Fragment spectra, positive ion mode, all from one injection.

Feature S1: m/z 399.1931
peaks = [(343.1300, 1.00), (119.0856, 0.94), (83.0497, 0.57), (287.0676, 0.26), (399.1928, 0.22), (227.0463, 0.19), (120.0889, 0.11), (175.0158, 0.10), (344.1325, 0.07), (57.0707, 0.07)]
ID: Small ions: 119.0856 C9H11+, 83.0497 C5H7O+. Retention time: 2.6 min.

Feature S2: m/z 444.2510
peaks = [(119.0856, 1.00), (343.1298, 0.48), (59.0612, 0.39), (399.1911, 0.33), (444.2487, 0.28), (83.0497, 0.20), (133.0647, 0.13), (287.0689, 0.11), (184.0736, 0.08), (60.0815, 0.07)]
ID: Small ions: 133.0647 C9H9O+, 119.0856 C9H11+, 83.0497 C5H7O+, 60.0815 C3H10N+. Retention time: 2.6 min.

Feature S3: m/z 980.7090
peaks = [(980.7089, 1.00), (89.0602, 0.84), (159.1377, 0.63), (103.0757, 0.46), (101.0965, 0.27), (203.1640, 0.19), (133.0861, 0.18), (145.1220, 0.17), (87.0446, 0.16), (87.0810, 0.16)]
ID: Small ions: 133.0861 C6H13O3+, 103.0757 C5H11O2+, 101.0965 C6H13O+, 89.0602 C4H9O2+, 87.0810 C5H11O+, 87.0446 C4H7O2+. Often a marker: 133.0861 (polyethylene glycol unit), 89.0602 (polyethylene glycol unit); isomers are possible. Retention time: 2.5 min.

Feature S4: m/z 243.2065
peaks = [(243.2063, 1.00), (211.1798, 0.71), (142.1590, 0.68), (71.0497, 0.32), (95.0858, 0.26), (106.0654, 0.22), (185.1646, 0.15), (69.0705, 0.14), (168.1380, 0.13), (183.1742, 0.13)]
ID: Small ions: 142.1590 C9H20N+, 95.0858 C7H11+, 71.0497 C4H7O+, 69.0705 C5H9+. Retention time: 2.6 min.

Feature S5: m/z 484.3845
peaks = [(59.0499, 1.00, "C3H7O+"), (159.1378, 0.23, "C9H19O2+"), (467.3576, 0.21), (57.0707, 0.18, "C4H9+"), (103.0757, 0.17, "C5H11O2+"), (173.1534, 0.16, "C10H21O2+"), (115.1118, 0.15, "C7H15O+"), (217.1800, 0.09, "C12H25O3+"), (101.0966, 0.07, "C6H13O+"), (484.3827, 0.07, "C24H54NO8+ (precursor)")]
ID: Ion formula probably C24H54NO8+. Confidence 0.52. Retention time: 2.6 min.

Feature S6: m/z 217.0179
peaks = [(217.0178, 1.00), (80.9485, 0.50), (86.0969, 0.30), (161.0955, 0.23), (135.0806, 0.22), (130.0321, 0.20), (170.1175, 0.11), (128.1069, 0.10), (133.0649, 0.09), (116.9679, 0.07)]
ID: No annotation. Retention time: 2.6 min.

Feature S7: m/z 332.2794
peaks = [(135.1168, 1.00, "C10H15+ (C8H23NO4 lost)"), (332.2789, 0.58, "C18H38NO4+ (precursor)"), (256.2639, 0.54, "C16H34NO+ (C2H4O3 lost)"), (109.1013, 0.50, "C8H13+"), (191.1792, 0.50), (95.0859, 0.49, "C7H11+"), (121.1014, 0.24, "C9H13+"), (88.0761, 0.22), (93.0703, 0.22, "C7H9+"), (153.1274, 0.21, "C10H17O+ (C8H21NO3 lost)")]
ID: Ion formula probably C18H38NO4+. Confidence 0.72. Retention time: 2.5 min.

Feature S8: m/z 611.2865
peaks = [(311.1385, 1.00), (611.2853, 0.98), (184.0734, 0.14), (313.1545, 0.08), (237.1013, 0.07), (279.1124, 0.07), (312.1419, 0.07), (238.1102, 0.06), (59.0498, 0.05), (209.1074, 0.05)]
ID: Composition C35H39N4O6+; not identified further. Retention time: 2.5 min.

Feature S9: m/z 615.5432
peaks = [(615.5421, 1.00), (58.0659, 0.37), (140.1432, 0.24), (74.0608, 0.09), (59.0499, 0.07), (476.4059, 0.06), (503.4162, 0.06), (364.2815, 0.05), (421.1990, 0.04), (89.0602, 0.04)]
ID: Small ions: 89.0602 C4H9O2+, 74.0608 C3H8NO+. Retention time: 2.6 min.

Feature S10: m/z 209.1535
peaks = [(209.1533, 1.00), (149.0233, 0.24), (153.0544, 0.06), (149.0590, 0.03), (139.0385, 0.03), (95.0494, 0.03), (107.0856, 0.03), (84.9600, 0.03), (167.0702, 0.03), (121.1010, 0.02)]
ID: Composition C13H21O2+; not identified further. Another ion of the same compound would help confirm this. Retention time: 2.5 min.

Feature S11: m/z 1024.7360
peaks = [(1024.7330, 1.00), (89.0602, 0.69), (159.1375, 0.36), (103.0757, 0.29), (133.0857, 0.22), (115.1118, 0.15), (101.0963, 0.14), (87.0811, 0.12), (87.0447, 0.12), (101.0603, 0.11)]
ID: Small ions: 115.1118 C7H15O+, 103.0757 C5H11O2+, 101.0963 C6H13O+, 101.0603 C5H9O2+, 89.0602 C4H9O2+, 87.0811 C5H11O+, 87.0447 C4H7O2+. Often a marker: 89.0602 (polyethylene glycol unit); isomers are possible. Retention time: 2.5 min.

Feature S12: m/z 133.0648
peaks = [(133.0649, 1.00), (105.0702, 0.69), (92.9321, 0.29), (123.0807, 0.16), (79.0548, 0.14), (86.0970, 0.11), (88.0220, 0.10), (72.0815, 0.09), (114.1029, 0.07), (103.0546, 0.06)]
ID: Neutral losses: CO to 105.0702. Small ions: 105.0702 C8H9+, 103.0546 C8H7+, 86.0970 C5H12N+, 79.0548 C6H7+. Often a marker: 86.0970 (leucine or isoleucine immonium); isomers are possible. Retention time: 2.6 min.

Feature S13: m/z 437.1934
peaks = [(437.1942, 1.00, "C24H30NaO6+ (precursor)"), (149.0233, 0.64, "C8H5O3+"), (376.2592, 0.43), (377.2622, 0.19), (57.0707, 0.14, "C4H9+"), (71.0861, 0.13, "C5H11+"), (405.1690, 0.06, "C23H26NaO5+ (CH4O lost)"), (195.0361, 0.06), (119.0858, 0.05, "C9H11+"), (167.0340, 0.05, "C8H7O4+")]
ID: Ion formula probably C24H30NaO6+. Confidence 0.70. Retention time: 2.6 min.

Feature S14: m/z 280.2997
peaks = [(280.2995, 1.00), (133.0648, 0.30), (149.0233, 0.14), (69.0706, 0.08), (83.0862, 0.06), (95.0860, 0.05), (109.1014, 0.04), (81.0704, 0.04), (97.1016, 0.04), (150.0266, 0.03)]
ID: Small ions: 109.1014 C8H13+, 97.1016 C7H13+, 95.0860 C7H11+, 83.0862 C6H11+, 81.0704 C6H9+, 69.0706 C5H9+. Retention time: 2.5 min.

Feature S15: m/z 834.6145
peaks = [(89.0602, 1.00, "C4H9O2+"), (59.0499, 0.74, "C3H7O+"), (159.1378, 0.40, "C9H19O2+"), (145.1222, 0.35, "C8H17O2+"), (101.0965, 0.35, "C6H13O+"), (834.6129, 0.35, "C41H88NO15+ (precursor)"), (103.0757, 0.28, "C5H11O2+"), (203.1639, 0.27, "C11H23O3+"), (87.0810, 0.17, "C5H11O+"), (131.1068, 0.13, "C7H15O2+")]
ID: C41H88NO15+; most likely C41H84O15 as [M+NH4]+. No structure assigned. Confidence 0.78. Retention time: 2.5 min.

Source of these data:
Source: Homo sapiens
MS platform: Q-Exactive MS
Study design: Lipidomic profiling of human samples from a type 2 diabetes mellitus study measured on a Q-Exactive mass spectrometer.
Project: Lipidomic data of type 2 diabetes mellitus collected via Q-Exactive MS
